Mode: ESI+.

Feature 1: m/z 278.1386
1) 278.1395, 1000 "C15H20NO4+ (precursor)"
2) 260.1285, 394 "C15H18NO3+ (H2O lost)"
3) 137.0601, 337 "C8H9O2+"
4) 201.0914, 298 "C13H13O2+ (C2H7NO2 lost)"
5) 232.1335, 188 "C14H18NO2+ (CH2O2 lost)"
6) 123.0433, 116 "C7H7O2+"
7) 131.0496, 103 "C9H7O+"
8) 165.0554, 103 "C9H9O3+"
9) 96.0815, 91 "C6H10N+"
10) 119.0493, 82 "C8H7O+"
Ion C15H20NO4+, likely [M+H]+ of C15H19NO4; structure open. Retention time: 30 s.

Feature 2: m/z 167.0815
1) 107.0608, 1000 "C6H7N2+ (C2H4O2 lost)"
2) 119.0602, 934 "C7H7N2+ (CH4O2 lost)"
3) 108.0683, 436 "C6H8N2+•"
4) 121.0759, 281 "C7H9N2+ (CH2O2 lost)"
5) 95.0617, 189
6) 131.0610, 147 "C8H7N2+ (2 H2O lost)"
7) 123.0680, 122 "C7H9NO+•"
8) 118.0529, 117 "C7H6N2+•"
9) 94.0540, 102
10) 109.0733, 97
Ion C8H11N2O2+, likely [M+H]+ of C8H10N2O2; structure open. Retention time: 31 s.
Ranked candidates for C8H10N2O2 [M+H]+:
  [(7S)-7,8-dihydro-5H-pyrano[3,4-b]pyrazin-7-yl]methanol, OCC1Cc2nccnc2CO1 0.25
  5,7,8,9-tetrahydrooxepino[3,4-b]pyrazin-8-ol, OC1COCc2nccnc2C1 0.21
  none of these 0.54

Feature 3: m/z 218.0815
1) 218.0805, 1000 "C12H12NO3+ (precursor)"
2) 188.0699, 149 "C11H10NO2+ (CH2O lost)"
3) 151.0621, 126 "C8H9NO2+•"
4) 174.0917, 124 "C11H12NO+ (CO2 lost)"
5) 172.0760, 122 "C11H10NO+ (CH2O2 lost)"
6) 144.0807, 121 "C10H10N+ (C2H2O3 lost)"
7) 190.0865, 109 "C11H12NO2+ (CO lost)"
8) 108.0449, 56 "C6H6NO+"
9) 145.0892, 56 "C10H11N+•"
10) 176.0710, 47 "C10H10NO2+ (C2H2O lost)"
Ion C12H12NO3+, likely [M+H]+ of C12H11NO3; structure open. Retention time: 34 s.

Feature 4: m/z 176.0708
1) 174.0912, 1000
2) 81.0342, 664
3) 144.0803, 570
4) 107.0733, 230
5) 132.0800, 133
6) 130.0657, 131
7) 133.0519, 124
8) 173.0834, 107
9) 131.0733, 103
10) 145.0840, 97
Tentative composition C10H10NO2+. Retention time: 35 s.

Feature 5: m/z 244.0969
1) 244.0971, 1000 "C14H14NO3+ (precursor)"
2) 123.0439, 985 "C7H7O2+"
3) 108.0450, 932 "C6H6NO+"
4) 122.0601, 185 "C7H8NO+"
5) 126.0554, 85 "C6H8NO2+"
6) 124.0471, 60
7) 134.0621, 53
8) 109.0491, 49
9) 229.0731, 40
10) 198.0931, 32
Ion C14H14NO3+, likely [M+H]+ of C14H13NO3; structure open. Retention time: 35 s.

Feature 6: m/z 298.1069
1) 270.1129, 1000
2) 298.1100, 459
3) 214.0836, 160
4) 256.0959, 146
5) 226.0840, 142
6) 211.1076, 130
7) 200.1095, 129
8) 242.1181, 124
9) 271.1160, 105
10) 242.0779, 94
Reads as metal adduct ion. Retention time: 47 s.

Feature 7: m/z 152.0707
1) 134.0603, 1000 "C8H8NO+ (H2O lost)"
2) 110.0609, 358 "C6H8NO+ (C2H2O lost)"
3) 152.0723, 175 "C8H10NO2+ (precursor)"
4) 126.0545, 169 "C6H8NO2+ (C2H2 lost)"
5) 135.0644, 90
6) 80.0505, 48
7) 112.0412, 44
8) 106.0659, 31
Tentative composition C8H10NO2+. The call may need more than this one scan. Retention time: 53 s.

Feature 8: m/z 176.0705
1) 176.0700, 1000 "C10H10NO2+ (precursor)"
2) 120.0803, 853 "C8H10N+ (C2O2 lost)"
3) 134.0602, 782 "C8H8NO+ (C2H2O lost)"
4) 146.0610, 370 "C9H8NO+ (CH2O lost)"
5) 133.0521, 247 "C8H7NO+•"
6) 81.0338, 224 "C5H5O+ (C5H5NO lost)"
7) 127.0262, 193
8) 132.0807, 185 "C9H10N+ (CO2 lost)"
9) 108.0439, 114 "C6H6NO+ (C4H4O lost)"
10) 103.0545, 110 "C8H7+ (C2H3NO2 lost)"
Ion C10H10NO2+, likely [M+H]+ of C10H9NO2; structure open. Retention time: 77 s.

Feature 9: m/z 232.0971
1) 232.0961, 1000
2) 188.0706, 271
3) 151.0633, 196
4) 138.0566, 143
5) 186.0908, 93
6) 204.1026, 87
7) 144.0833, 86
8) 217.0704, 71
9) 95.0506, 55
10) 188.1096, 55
Ion formula C13H14NO3+; adduct and structure open. This scan alone may not settle the call. Retention time: 89 s.

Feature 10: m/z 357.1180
1) 123.0437, 1000 "C7H7O2+"
2) 165.0542, 996 "C9H9O3+"
3) 163.0382, 422
4) 135.0443, 108 "C8H7O2+"
5) 111.0440, 78 "C6H7O2+"
6) 145.0289, 58 "C9H5O2+"
7) 166.0593, 50
8) 137.0605, 48 "C8H9O2+"
9) 124.0473, 47
10) 195.0884, 47
[M+H]+ of C16H20O9; a weak lead is O=C(CCc1ccc(O)c(O)c1)OC1CC(O)(C(=O)O)CC(O)C1O or something close to it. Class: Organooxygen compounds. Retention time: 113 s.
Ranked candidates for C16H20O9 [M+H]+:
  O=C(CCc1ccc(O)c(O)c1)OC1CC(O)(C(=O)O)CC(O)C1O 0.36
  O=C(CCc1ccc(O)c(O)c1)OC1C(O)CC(O)(C(=O)O)CC1O (in silico) 0.03
  none of these 0.61

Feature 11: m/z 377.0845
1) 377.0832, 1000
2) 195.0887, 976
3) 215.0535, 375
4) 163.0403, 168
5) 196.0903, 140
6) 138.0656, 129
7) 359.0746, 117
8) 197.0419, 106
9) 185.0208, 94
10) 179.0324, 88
Ion formula C16H18NaO9+; adduct and structure open. Retention time: 124 s.

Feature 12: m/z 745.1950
1) 391.1002, 1000 "C17H20NaO9+"
2) 377.0847, 330 "C16H18NaO9+"
3) 392.1035, 193
4) 163.0379, 188
5) 177.0556, 170
6) 215.0519, 147 "C7H12NaO6+"
7) 199.0349, 104
8) 378.0843, 62
9) 197.0427, 55 "C7H10NaO5+"
10) 429.0698, 52
Ion C33H38NaO18+, likely [M+Na]+ of C33H38O18; structure open. Class: Organooxygen compounds. Retention time: 137 s.

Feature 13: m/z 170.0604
1) 170.0602, 1000 "C11H8NO+ (precursor)"
2) 141.0566, 873 "C10H7N+•"
3) 142.0632, 197
Tentative composition C11H8NO+. Retention time: 158 s.

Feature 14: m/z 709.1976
1) 325.0710, 1000 "C18H13O6+"
2) 283.0599, 905 "C16H11O5+"
3) 163.0382, 317
4) 284.0629, 246
5) 326.0736, 214
6) 301.0689, 214
7) 343.0817, 174 "C18H15O7+"
8) 233.0436, 166 "C12H9O5+"
9) 517.1340, 161 "C25H25O12+"
10) 137.0238, 128 "C7H5O3+"
Ion C32H37O18+, likely [M+H]+ of C32H36O18; structure open. Retention time: 170 s.

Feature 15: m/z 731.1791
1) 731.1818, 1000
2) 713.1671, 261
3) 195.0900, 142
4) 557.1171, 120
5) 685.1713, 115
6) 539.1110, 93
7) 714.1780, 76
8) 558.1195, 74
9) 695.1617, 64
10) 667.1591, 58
Tentative composition C32H36NaO18+. This ion alone may not settle the call. Retention time: 171 s.

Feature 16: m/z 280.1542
1) 221.0809, 1000 "C12H13O4+ (*CCOC(=O)C=Cc1ccc(O)c(OC)c1)"
2) 177.0541, 623 "C10H9O3+ feruloyl acylium"
3) 145.0285, 390 "C9H5O2+"
4) 206.0583, 143
5) 222.0837, 96
6) 117.0336, 84 "C8H5O+"
7) 149.0600, 40
8) 178.0512, 40
9) 108.0803, 32
10) 134.0610, 26
Likely Feruloylcholine, COc1cc(C=CC(=O)OCC[N+](C)(C)C)ccc1O (C15H22NO4, [M]+). Class: Cinnamic acids and derivatives. Retention time: 171 s.
Ranked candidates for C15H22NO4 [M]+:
  Feruloylcholine, COc1cc(C=CC(=O)OCC[N+](C)(C)C)ccc1O 0.77
  COc1ccc(C=CC(=O)OCC[N+](C)(C)C)cc1O 0.05
  none of these 0.18

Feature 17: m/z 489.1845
1) 163.0387, 1000
2) 489.1844, 801
3) 327.1327, 236 "C18H19N2O4+"
4) 145.0273, 114
5) 135.0448, 91 "C8H7O2+"
6) 257.0821, 77
7) 164.0423, 70
8) 361.1350, 57
9) 486.1763, 40
10) 316.1148, 39
Ion C22H30N2NaO9+, likely [M+Na]+ of C22H30N2O9; structure open. This ion alone may not settle the call. Retention time: 175 s.

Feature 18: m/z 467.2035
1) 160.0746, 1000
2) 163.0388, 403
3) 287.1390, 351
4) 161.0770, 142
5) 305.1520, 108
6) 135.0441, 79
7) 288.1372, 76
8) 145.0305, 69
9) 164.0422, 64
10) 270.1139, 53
Ion C22H31N2O9+, likely [M+H]+ of C22H30N2O9; structure open. Retention time: 176 s.

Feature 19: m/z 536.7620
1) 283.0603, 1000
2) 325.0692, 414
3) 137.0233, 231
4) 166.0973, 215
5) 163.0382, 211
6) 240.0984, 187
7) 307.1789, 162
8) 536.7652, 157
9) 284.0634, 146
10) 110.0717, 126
Small ions: 166.0973 C8H12N3O+, 110.0717 C5H8N3+. Retention time: 177 s.

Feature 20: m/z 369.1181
1) 163.0387, 1000
2) 135.0437, 159 "C8H7O2+"
3) 145.0280, 149 "C9H5O2+"
4) 164.0424, 72
5) 117.0334, 56 "C8H5O+"
6) 136.0471, 13
7) 89.0396, 12
8) 107.0496, 11
Ion C17H21O9+, likely [M+H]+ of C17H20O9; structure open. Class: Cinnamic acids and derivatives. Retention time: 179 s.
Ranked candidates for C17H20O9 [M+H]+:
  Methyl chlorogenate, COC(=O)C1(O)CC(O)C(O)C(OC(=O)C=Cc2ccc(O)c(O)c2)C1 0.30
  Methyl-4-O-caffeoylquinate, COC(=O)C1(O)CC(O)C(OC(=O)C=Cc2ccc(O)c(O)c2)C(O)C1 0.11
  3-O-caffeoyl-1-methylquinic acid, COC1(C(=O)O)CC(O)C(O)C(OC(=O)C=Cc2ccc(O)c(O)c2)C1 0.07
  COC1(C(=O)O)CC(O)C(OC(=O)C=Cc2ccc(O)c(O)c2)C(O)C1 0.03
  COC1(C(=O)O)CCC(OC(=O)C=Cc2ccc(O)c(O)c2)C(O)C1O 0.03
  none of these 0.46

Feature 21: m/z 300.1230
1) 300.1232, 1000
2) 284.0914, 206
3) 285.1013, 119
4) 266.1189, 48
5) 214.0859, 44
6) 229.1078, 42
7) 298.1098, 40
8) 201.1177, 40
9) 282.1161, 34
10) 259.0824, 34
Ion formula C17H18NO4+; adduct and structure open. Retention time: 182 s.

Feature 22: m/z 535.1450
1) 325.0697, 1000 "C18H13O6+"
2) 283.0599, 958 "C16H11O5+"
3) 137.0230, 337 "C7H5O3+"
4) 326.0748, 221
5) 215.0345, 215 "C12H7O4+"
6) 284.0656, 136
7) 187.0403, 126
8) 163.0370, 122
9) 265.0485, 101 "C16H9O4+"
10) 299.0547, 82 "C16H11O6+"
Tentative composition C25H27O13+. Retention time: 183 s.

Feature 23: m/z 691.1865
1) 283.0598, 1000 "C16H11O5+"
2) 325.0705, 422 "C18H13O6+"
3) 163.0388, 408
4) 255.0657, 234 "C15H11O4+"
5) 301.0699, 214 "C16H13O6+"
6) 284.0646, 179
7) 499.1225, 125 "C25H23O11+"
8) 137.0226, 124 "C7H5O3+"
9) 147.0429, 83
10) 297.0762, 79 "C17H13O5+"
Tentative composition C32H35O17+. Retention time: 185 s.

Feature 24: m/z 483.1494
1) 163.0383, 1000
2) 164.0428, 122
3) 147.0451, 119
4) 480.1945, 118
5) 481.2336, 86
6) 247.0586, 80
7) 289.0684, 73
8) 145.0242, 72
9) 483.1465, 70 "C22H27O12+ (precursor)"
10) 229.0497, 64 "C13H9O4+"
Tentative composition C22H27O12+. This scan alone may not settle the call. Retention time: 186 s.

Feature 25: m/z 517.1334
1) 163.0396, 1000
2) 283.0599, 736 "C16H11O5+"
3) 265.0473, 309
4) 255.0640, 288
5) 241.0492, 160 "C14H9O4+"
6) 325.0703, 157 "C18H13O6+"
7) 237.0554, 141 "C15H9O3+"
8) 284.0624, 126
9) 164.0435, 110
10) 514.1871, 95
[M+H]+ of C25H24O12; a weak lead is Isochlorogenic acid A, O=C(C=Cc1ccc(O)c(O)c1)OC1CC(O)(C(=O)O)CC(OC(=O)C=Cc2ccc(O)c(O)c2)C1O or something close to it. Retention time: 193 s.
Ranked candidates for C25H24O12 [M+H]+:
  O=C(C=Cc1ccc2c(c1)OC(=O)CC(c1ccc(O)c(O)c1)O2)OC1CC(O)(C(=O)O)CC(O)C1O (in silico) 0.08
  Cynarin, O=C(C=Cc1ccc(O)c(O)c1)OC1CC(OC(=O)C=Cc2ccc(O)c(O)c2)(C(=O)O)CC(O)C1O 0.07
  3,4-di-O-caffeoylquinic acid, O=C(C=Cc1ccc(O)c(O)c1)OC1CC(O)(C(=O)O)CC(O)C1OC(=O)C=Cc1ccc(O)c(O)c1 0.06
  Isochlorogenic acid A, O=C(C=Cc1ccc(O)c(O)c1)OC1CC(O)(C(=O)O)CC(OC(=O)C=Cc2ccc(O)c(O)c2)C1O 0.05
  none of these 0.74

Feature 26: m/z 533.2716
1) 136.0757, 1000 "C8H10NO+"
2) 240.0972, 454 "C10H14N3O4+"
3) 129.0648, 225
4) 163.0380, 222
5) 403.1617, 214 "C19H23N4O6+"
6) 195.0865, 204 "C7H15O6+"
7) 177.0546, 169 "C10H9O3+"
8) 137.0788, 155
9) 297.0759, 135 "C17H13O5+"
10) 212.1028, 124 "C9H14N3O3+"
Tentative composition C25H37N6O7+. Retention time: 200 s.

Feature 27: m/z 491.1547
1) 137.0232, 1000 "C7H5O3+"
2) 189.0553, 365 "C11H9O3+"
3) 271.0966, 209 "C16H15O4+"
4) 161.0590, 121 "C10H9O2+"
5) 207.0659, 96 "C11H11O4+"
6) 138.0276, 87
7) 163.0393, 64
8) 137.0594, 44 "C8H9O2+"
9) 297.0787, 39
10) 190.0580, 36
Tentative composition C24H27O11+. Retention time: 202 s.

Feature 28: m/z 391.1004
1) 391.0987, 1000 "C17H20NaO9+ (precursor)"
2) 177.0550, 868 "C10H9O3+"
3) 145.0284, 712 "C9H5O2+"
4) 215.0538, 325
5) 149.0594, 253 "C9H9O2+"
6) 178.0586, 207
7) 117.0335, 196 "C8H5O+"
8) 287.0426, 170
9) 199.0362, 140 "C10H8NaO3+"
10) 163.0380, 139
[M+Na]+ of C17H20O9; a weak lead is COC1C(O)CC(O)(C(=O)O)CC1OC(=O)C=Cc1ccc(O)c(O)c1 or something close to it. Class: Cinnamic acids and derivatives. This ion alone may not settle the call. Retention time: 204 s.

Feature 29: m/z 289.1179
1) 229.0968, 1000 "C13H13N2O2+ (C2H4O2 lost)"
2) 230.1030, 471
3) 289.1179, 291 "C15H17N2O4+ (precursor)"
4) 243.1136, 101 "C14H15N2O2+ (CH2O2 lost)"
5) 213.1023, 83 "C13H13N2O+ (C2H4O3 lost)"
6) 215.0810, 54 "C12H11N2O2+ (C3H6O2 lost)"
7) 231.1084, 44
8) 244.1189, 41
9) 271.1066, 36
10) 244.0986, 30
Ion C15H17N2O4+, likely [M+H]+ of C15H16N2O4; structure open. Retention time: 213 s.

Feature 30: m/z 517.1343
1) 163.0390, 1000
2) 283.0595, 567 "C16H11O5+"
3) 265.0490, 394 "C16H9O4+"
4) 241.0493, 228 "C14H9O4+"
5) 237.0553, 163 "C15H9O3+"
6) 255.0653, 141 "C15H11O4+"
7) 284.0643, 136
8) 137.0224, 101 "C7H5O3+"
9) 164.0432, 95
10) 325.0728, 95
[M+H]+ of C25H24O12; a weak lead is Isochlorogenic acid A, O=C(C=Cc1ccc(O)c(O)c1)OC1CC(O)(C(=O)O)CC(OC(=O)C=Cc2ccc(O)c(O)c2)C1O or something close to it. Retention time: 215 s.
Ranked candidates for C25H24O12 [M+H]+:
  O=C(C=Cc1ccc2c(c1)OC(=O)CC(c1ccc(O)c(O)c1)O2)OC1CC(O)(C(=O)O)CC(O)C1O (in silico) 0.08
  Cynarin, O=C(C=Cc1ccc(O)c(O)c1)OC1CC(OC(=O)C=Cc2ccc(O)c(O)c2)(C(=O)O)CC(O)C1O 0.07
  3,4-di-O-caffeoylquinic acid, O=C(C=Cc1ccc(O)c(O)c1)OC1CC(O)(C(=O)O)CC(O)C1OC(=O)C=Cc1ccc(O)c(O)c1 0.06
  Isochlorogenic acid A, O=C(C=Cc1ccc(O)c(O)c1)OC1CC(O)(C(=O)O)CC(OC(=O)C=Cc2ccc(O)c(O)c2)C1O 0.05
  none of these 0.74

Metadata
Source given for the study: food metagenome
Instrument: maXis
Sample metadata: method: C18 RP-UHPLC, Bruker maXis Impact Q-TOF, positive mode LC-MS/MS; extract: ethanol; material: food and beverage
Title: Global Foodomics dataset 3500
MassIVE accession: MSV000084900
